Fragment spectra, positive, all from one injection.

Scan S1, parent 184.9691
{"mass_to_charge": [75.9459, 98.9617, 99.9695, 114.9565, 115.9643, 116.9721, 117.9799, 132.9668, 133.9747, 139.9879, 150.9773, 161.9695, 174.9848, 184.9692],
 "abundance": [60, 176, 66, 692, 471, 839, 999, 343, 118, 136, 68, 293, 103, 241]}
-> Likely inorganic or metal-containing ion. Estimated probability 0.80. Elutes at 0.5 min.

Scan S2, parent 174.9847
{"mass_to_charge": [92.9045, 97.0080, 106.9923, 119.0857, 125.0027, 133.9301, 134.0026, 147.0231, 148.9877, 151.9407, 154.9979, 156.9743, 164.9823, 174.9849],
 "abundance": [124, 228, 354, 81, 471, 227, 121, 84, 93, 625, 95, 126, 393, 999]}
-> Neutral losses: H2O to 156.9743. Formula: undetermined. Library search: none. Elutes at 0.5 min.

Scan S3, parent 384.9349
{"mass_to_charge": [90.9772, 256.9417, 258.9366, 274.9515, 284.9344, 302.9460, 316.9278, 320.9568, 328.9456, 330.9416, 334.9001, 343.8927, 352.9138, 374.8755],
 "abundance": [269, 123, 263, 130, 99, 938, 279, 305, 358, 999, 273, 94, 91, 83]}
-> Likely inorganic or metal-containing ion. Estimated probability 0.65. Elutes at 0.6 min.

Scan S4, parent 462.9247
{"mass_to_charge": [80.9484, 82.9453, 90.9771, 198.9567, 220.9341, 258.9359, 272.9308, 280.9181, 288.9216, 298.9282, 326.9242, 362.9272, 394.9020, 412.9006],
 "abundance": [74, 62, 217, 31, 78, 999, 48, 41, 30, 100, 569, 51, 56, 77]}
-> Likely inorganic or metal-containing ion. Estimated probability 0.80. Elutes at 0.6 min.

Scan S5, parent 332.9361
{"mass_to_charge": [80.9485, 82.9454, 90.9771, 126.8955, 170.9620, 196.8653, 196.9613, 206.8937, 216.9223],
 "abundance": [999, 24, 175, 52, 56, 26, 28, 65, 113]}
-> Likely inorganic or metal-containing ion. Estimated probability 0.65. Elutes at 0.6 min.

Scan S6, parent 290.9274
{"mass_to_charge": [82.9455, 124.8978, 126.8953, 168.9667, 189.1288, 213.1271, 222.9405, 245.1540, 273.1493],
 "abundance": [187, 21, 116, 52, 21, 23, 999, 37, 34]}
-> Likely inorganic or metal-containing ion. Estimated probability 0.80. Elutes at 0.6 min.

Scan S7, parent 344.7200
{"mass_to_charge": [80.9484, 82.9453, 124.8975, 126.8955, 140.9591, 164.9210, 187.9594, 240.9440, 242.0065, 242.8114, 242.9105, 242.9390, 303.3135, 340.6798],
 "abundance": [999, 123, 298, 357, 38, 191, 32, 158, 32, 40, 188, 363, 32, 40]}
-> Likely inorganic or metal-containing ion. Estimated probability 0.80. Elutes at 0.6 min.

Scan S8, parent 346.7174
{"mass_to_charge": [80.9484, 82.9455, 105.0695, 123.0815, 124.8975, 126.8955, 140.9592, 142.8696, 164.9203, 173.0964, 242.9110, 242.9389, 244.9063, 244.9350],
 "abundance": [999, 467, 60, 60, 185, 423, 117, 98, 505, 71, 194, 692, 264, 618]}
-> Likely inorganic or metal-containing ion. Estimated probability 0.65. Elutes at 0.6 min.

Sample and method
Acquired on: Q Exactive
Run type: blank
Study: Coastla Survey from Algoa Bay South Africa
